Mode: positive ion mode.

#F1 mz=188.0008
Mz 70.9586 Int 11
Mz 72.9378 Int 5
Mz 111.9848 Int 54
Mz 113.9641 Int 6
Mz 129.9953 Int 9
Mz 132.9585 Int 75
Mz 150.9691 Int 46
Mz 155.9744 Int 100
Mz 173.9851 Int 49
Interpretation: Reads as inorganic or metal-containing ion. Elutes at 824 s.

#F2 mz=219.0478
Mz 53.0395 Int 43 (C4H5+)
Mz 57.0708 Int 8
Mz 77.0392 Int 4 (C6H5+ phenyl)
Mz 81.0342 Int 4 (C5H5O+)
Mz 89.0604 Int 9
Mz 95.0497 Int 35 (C6H7O+)
Mz 101.0966 Int 5
Mz 105.0452 Int 15
Mz 123.0246 Int 7
Mz 141.0007 Int 100 (C6H5O2S+ from *S(=O)(=O)c1ccccc1)
Mz 161.1328 Int 6
Mz 201.1641 Int 4
Mz 219.0478 Int 78 (C12H11O2S+ precursor)
Interpretation: [M+H]+ of C12H10O2S, probably Diphenylsulfone, O=S(=O)(c1ccccc1)c1ccccc1. Likely class: Benzene and substituted derivatives. Elutes at 825 s.
Structure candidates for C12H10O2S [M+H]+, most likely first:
  Diphenylsulfone, O=S(=O)(c1ccccc1)c1ccccc1: 0.89
  not listed: 0.11

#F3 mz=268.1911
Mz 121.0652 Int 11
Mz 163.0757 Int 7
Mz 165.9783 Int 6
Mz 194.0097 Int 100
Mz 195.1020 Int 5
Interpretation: Tentative composition C15H26NO3+. Some main peaks are unassigned, so the spectrum may be mixed. Elutes at 822 s.

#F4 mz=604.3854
Mz 87.0447 Int 34 (C4H7O2+)
Mz 121.0652 Int 14 (C8H9O+)
Mz 163.0756 Int 13 (C10H11O2+)
Mz 177.1278 Int 100 (C12H17O+ from *Cc1cc(C)c(O)c(C(C)(C)C)c1)
Mz 207.1020 Int 66 (C12H15O3+)
Mz 219.1382 Int 7 (C14H19O2+ from *C(=O)CCc1cc(C)c(O)c(C(C)(C)C)c1)
Mz 263.1646 Int 68 (C16H23O3+ from *CCOC(=O)CCc1cc(C)c(O)c(C(C)(C)C)c1)
Mz 475.2332 Int 4 (C26H35O8+)
Interpretation: [M+NH4]+ of C34H50O8, probably Cc1cc(CCC(=O)OCCOCCOCCOC(=O)CCc2cc(C)c(O)c(C(C)(C)C)c2)cc(C(C)(C)C)c1O. Likely class: Benzene and substituted derivatives. Elutes at 820 s.
Structure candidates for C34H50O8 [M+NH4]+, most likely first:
  Cc1cc(CCC(=O)OCCOCCOCCOC(=O)CCc2cc(C)c(O)c(C(C)(C)C)c2)cc(C(C)(C)C)c1O: 0.73
  not listed: 0.27

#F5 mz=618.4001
Mz 87.0448 Int 43 (C4H7O2+)
Mz 89.0603 Int 7
Mz 121.0652 Int 17 (C8H9O+)
Mz 135.0808 Int 27 (C9H11O+)
Mz 163.0758 Int 17 (C10H11O2+)
Mz 177.0915 Int 14 (C11H13O2+)
Mz 177.1277 Int 90 (C12H17O+)
Mz 191.1070 Int 7 (C12H15O2+)
Mz 191.1434 Int 100 (C13H19O+)
Mz 207.1020 Int 67 (C12H15O3+)
Mz 219.1380 Int 11 (C14H19O2+)
Mz 221.1176 Int 31 (C13H17O3+)
Mz 233.1542 Int 11 (C15H21O2+)
Mz 263.1646 Int 64 (C16H23O3+)
Mz 277.1453 Int 10 (C16H21O4+)
Mz 277.1803 Int 87 (C17H25O3+)
Interpretation: C35H56NO8+; most likely C35H52O8 as [M+NH4]+. No structure assigned. Likely class: Benzene and substituted derivatives. Elutes at 821 s.
Structure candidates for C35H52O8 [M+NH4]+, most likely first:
  COc1c(C)cc(CCC(=O)OCCOCCOCCOC(=O)CCc2cc(C)c(O)c(C(C)(C)C)c2)cc1C(C)(C)C: 0.06
  CCC(C)(C)c1cc(CCC(=O)OCCOCCOCCOC(=O)CCc2cc(C)c(O)c(C(C)(C)C)c2)cc(C)c1O (in silico): 0.05
  Cc1cc(CCC(=O)OCCOCCOCCOC(=O)CCc2cc(C(C)(C)C)c(O)c(C)c2C)cc(C(C)(C)C)c1O (in silico): 0.03
  not listed: 0.86

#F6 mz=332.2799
Mz 57.0709 Int 8 (C4H9+)
Mz 67.0552 Int 5 (C5H7+)
Mz 69.0706 Int 7 (C5H9+)
Mz 71.0864 Int 15 (C5H11+)
Mz 81.0705 Int 6 (C6H9+)
Mz 95.0861 Int 8 (C7H11+)
Mz 114.0726 Int 30
Mz 121.1018 Int 30 (C9H13+)
Mz 139.1120 Int 64 (C9H15O+)
Mz 149.0599 Int 18
Mz 149.0963 Int 20 (C10H13O+)
Mz 159.1170 Int 6 (C12H15+)
Mz 185.1173 Int 14
Mz 203.1282 Int 100 (C10H19O4+)
Mz 259.1910 Int 69 (C14H27O4+ (loss of C4H11N))
Mz 272.1025 Int 6
Mz 302.2458 Int 16
Mz 315.2327 Int 20
Interpretation: [M+NH4]+ of C18H34O4; probably Dibutyl sebacate, CCCCOC(=O)CCCCCCCCC(=O)OCCCC or a near isomer. Likely class: Fatty Acyls. Elutes at 826 s.
Structure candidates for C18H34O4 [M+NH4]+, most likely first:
  Dibutyl sebacate, CCCCOC(=O)CCCCCCCCC(=O)OCCCC: 0.37
  10-octoxy-10-oxodecanoic acid, CCCCCCCCOC(=O)CCCCCCCCC(=O)O: 0.11
  bis(2-methylpropyl) decanedioate, CC(C)COC(=O)CCCCCCCCC(=O)OCC(C)C: 0.06
  1-O-butyl 10-O-(2-methylpropyl) decanedioate, CCCCOC(=O)CCCCCCCCC(=O)OCC(C)C: 0.04
  not listed: 0.42

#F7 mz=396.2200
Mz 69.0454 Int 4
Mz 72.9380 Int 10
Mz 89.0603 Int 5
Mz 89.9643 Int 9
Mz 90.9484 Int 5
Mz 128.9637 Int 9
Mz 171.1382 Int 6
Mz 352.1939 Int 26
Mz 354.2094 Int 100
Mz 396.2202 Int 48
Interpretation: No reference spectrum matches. Formula: undetermined. Neutral losses: C2H2O to 354.2094. Fragments with one fitting formula: 89.0603 C4H9O2+. Elutes at 825 s.

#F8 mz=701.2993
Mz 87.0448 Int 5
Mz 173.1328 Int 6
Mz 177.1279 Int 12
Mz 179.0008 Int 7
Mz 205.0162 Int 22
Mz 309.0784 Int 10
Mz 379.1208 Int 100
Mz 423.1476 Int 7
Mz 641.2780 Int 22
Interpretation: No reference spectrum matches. Formula: undetermined. Neutral losses: C2H4O2 to 641.2780. Fragments with one fitting formula: 173.1328 C13H17+, 87.0448 C4H7O2+. Elutes at 824 s.

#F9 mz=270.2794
Mz 57.0707 Int 4 (C4H9+)
Mz 71.0864 Int 3 (C5H11+)
Mz 74.0608 Int 8 (C3H8NO+)
Mz 81.0705 Int 1 (C6H9+)
Mz 85.1018 Int 2 (C6H13+)
Mz 88.0762 Int 1 (C4H10NO+)
Mz 95.0860 Int 1 (C7H11+)
Mz 109.1016 Int 1 (C8H13+)
Mz 195.0123 Int 1
Mz 196.0054 Int 12
Mz 200.1512 Int 1
Mz 228.2684 Int 3
Mz 270.2795 Int 100 (C17H36NO+ precursor)
Interpretation: C17H36NO+; most likely C17H35NO as [M+H]+. No structure assigned. Elutes at 821 s.

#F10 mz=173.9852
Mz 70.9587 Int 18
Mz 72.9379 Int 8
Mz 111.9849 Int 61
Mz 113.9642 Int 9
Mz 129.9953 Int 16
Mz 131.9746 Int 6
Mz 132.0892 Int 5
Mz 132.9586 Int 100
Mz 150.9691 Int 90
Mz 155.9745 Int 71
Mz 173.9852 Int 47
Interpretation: Reads as inorganic or metal-containing ion. Elutes at 825 s.

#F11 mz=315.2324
Mz 69.0707 Int 11 (C5H9+)
Mz 81.0706 Int 16 (C6H9+)
Mz 95.0861 Int 8 (C7H11+)
Mz 97.1018 Int 10 (C7H13+)
Mz 111.1173 Int 8 (C8H15+)
Mz 121.1016 Int 46 (C9H13+)
Mz 131.0859 Int 9 (C10H11+)
Mz 133.1015 Int 14 (C10H13+)
Mz 139.1120 Int 75 (C9H15O+)
Mz 149.0964 Int 12 (C10H13O+)
Mz 157.1226 Int 11 (C9H17O2+)
Mz 159.1171 Int 29 (C12H15+)
Mz 173.1329 Int 20 (C13H17+)
Mz 185.1176 Int 14
Mz 203.1281 Int 100
Mz 255.2110 Int 9 (C19H27+ (loss of C2H4O2))
Mz 259.1908 Int 30
Mz 315.2322 Int 42 (C21H31O2+ precursor)
Interpretation: The ion is C21H31O2+. Elutes at 823 s.

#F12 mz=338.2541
Mz 55.0551 Int 8 (C4H7+)
Mz 57.0708 Int 25 (C4H9+)
Mz 69.0707 Int 22 (C5H9+)
Mz 71.0863 Int 13 (C5H11+)
Mz 81.0706 Int 14 (C6H9+)
Mz 83.0862 Int 27 (C6H11+)
Mz 85.0655 Int 21 (C5H9O+)
Mz 95.0862 Int 14 (C7H11+)
Mz 97.1018 Int 26 (C7H13+)
Mz 109.1017 Int 10 (C8H13+)
Mz 111.1173 Int 11 (C8H15+)
Mz 123.1172 Int 15 (C9H15+)
Mz 135.1171 Int 11 (C10H15+)
Mz 141.1276 Int 22 (C9H17O+)
Mz 149.1328 Int 8 (C11H17+)
Mz 171.1383 Int 100 (C10H19O2+)
Mz 303.3049 Int 15
Mz 321.3155 Int 18
Interpretation: Tentative composition C16H36NO6+. Elutes at 823 s.

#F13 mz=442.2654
Mz 61.0293 Int 8 (C2H5O2+)
Mz 69.0707 Int 17 (C5H9+)
Mz 81.0706 Int 4 (C6H9+)
Mz 83.0862 Int 11 (C6H11+)
Mz 103.0395 Int 100 (C4H7O3+)
Mz 123.1173 Int 18 (C9H15+)
Mz 155.1433 Int 87 (C10H19O+)
Mz 173.1543 Int 15 (C10H21O2+)
Mz 185.1541 Int 98 (C11H21O2+)
Mz 203.1649 Int 17 (C11H23O3+)
Mz 215.1646 Int 25 (C12H23O3+)
Mz 419.2081 Int 12
Interpretation: C19H40NO10+; most likely C19H36O10 as [M+NH4]+. No structure assigned. Elutes at 821 s.

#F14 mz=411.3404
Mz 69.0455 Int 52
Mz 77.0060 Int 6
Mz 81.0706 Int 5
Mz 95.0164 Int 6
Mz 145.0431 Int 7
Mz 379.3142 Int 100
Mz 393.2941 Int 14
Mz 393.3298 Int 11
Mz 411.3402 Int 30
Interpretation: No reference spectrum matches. Formula: undetermined. Neutral losses: H2O to 393.3298, CH4O to 379.3142. Fragments with one fitting formula: 81.0706 C6H9+, 69.0455 C3H5N2+. Elutes at 826 s.

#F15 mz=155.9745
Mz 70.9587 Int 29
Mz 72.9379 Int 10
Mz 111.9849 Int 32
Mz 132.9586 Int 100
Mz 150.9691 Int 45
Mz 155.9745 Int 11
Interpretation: Reads as inorganic or metal-containing ion. Elutes at 822 s.

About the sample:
Acquired on: Q Exactive
Run type: blank
Title: Tiny Earth JGI strains Batch 1
Accession: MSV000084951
